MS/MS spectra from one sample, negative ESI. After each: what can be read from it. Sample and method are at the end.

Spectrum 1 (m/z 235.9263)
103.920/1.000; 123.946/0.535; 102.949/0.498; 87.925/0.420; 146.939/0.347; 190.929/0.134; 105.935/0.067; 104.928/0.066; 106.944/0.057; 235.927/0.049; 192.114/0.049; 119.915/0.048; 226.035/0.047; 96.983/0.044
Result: Reads as inorganic or metal-containing ion. Estimated probability 0.80. RT = 3.3 min CE 57.

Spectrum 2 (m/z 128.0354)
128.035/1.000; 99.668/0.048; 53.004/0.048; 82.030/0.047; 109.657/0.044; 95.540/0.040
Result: The ion is C5H6NO3-. A better scan would help confirm this. RT = 3.3 min CE 57.

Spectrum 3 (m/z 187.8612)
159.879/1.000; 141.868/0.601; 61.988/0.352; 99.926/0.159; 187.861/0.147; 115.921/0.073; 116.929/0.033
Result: Reads as inorganic or metal-containing ion. Estimated probability 0.80. RT = 3.4 min CE 57.

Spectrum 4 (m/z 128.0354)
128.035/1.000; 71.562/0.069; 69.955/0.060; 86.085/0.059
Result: The ion is C5H6NO3-. A better scan would help confirm this. RT = 3.4 min CE 57.

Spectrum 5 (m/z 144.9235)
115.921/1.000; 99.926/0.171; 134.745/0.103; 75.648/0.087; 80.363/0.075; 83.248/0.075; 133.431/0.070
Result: Reads as inorganic or metal-containing ion. Estimated probability 0.80. RT = 3.4 min CE 57.

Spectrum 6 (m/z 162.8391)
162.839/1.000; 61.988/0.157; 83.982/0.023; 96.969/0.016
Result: Reads as inorganic or metal-containing ion. A better scan would help confirm this. Estimated probability 0.78. RT = 3.5 min CE 57.

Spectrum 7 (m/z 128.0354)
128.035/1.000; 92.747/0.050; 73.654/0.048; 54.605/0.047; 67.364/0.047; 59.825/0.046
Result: The ion is C5H6NO3-. A better scan would help confirm this. RT = 3.5 min CE 57.

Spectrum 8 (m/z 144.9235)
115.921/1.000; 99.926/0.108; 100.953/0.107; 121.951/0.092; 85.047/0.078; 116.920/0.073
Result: Reads as inorganic or metal-containing ion. Estimated probability 0.80. RT = 3.5 min CE 57.

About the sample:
Species named by the depositors: Eggerthella lenta
Instrument: Thermo Q Exactive HF hybrid Orbitrap
Sample: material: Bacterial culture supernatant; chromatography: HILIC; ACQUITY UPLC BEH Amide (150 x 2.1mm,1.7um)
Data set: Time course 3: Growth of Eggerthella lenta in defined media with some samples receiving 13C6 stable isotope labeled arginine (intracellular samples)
